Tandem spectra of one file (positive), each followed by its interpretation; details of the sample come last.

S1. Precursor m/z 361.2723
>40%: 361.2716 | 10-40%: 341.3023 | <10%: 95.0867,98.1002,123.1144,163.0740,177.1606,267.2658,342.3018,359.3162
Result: Best ion formula, uncertain: C21H38NaO3+. This ion alone may not settle the call. RT 7.8 min.

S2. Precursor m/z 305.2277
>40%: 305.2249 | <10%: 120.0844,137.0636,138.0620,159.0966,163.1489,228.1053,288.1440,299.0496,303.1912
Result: No confident formula. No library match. RT 2.1 min.

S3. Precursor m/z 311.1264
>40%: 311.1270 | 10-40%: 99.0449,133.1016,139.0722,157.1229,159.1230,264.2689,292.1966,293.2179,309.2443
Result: Fragments with one fitting formula: 159.1230 C6H15N4O+, 157.1229 C9H17O2+, 133.1016 C10H13+, 99.0449 C5H7O2+. No confident formula. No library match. RT 5.2 min.

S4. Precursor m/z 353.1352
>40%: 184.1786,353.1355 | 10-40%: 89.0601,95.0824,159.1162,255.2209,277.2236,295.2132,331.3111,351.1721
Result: Fragments with one fitting formula: 159.1162 C12H15+, 89.0601 C4H9O2+. Often a marker: 89.0601 (polyethylene glycol unit); isomers are possible. No confident formula. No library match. RT 5.1 min.

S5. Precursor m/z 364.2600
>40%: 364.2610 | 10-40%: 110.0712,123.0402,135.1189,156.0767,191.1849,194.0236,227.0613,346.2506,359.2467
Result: Best ion formula, uncertain: C20H34N3O3+. RT 4.8 min.

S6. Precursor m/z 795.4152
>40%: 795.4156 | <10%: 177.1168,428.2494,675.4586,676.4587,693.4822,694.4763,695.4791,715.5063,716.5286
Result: No confident formula. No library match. RT 6.3 min.

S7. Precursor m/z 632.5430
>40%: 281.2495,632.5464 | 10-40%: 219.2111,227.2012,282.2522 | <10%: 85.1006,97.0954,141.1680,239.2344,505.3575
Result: Fragments with one fitting formula: 85.1006 C6H13+. No confident formula. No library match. RT 9.5 min.

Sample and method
Organism or sample type: Homo sapiens
Mass spectrometer: maXis
Preparation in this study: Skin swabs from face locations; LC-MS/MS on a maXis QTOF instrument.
Run details: time: day 14, 0 hours after use; material: facial skin swab; treatment: Colgate facial cleanser
Study: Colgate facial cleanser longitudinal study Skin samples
Tags: Facial cleanser, skin, temporal
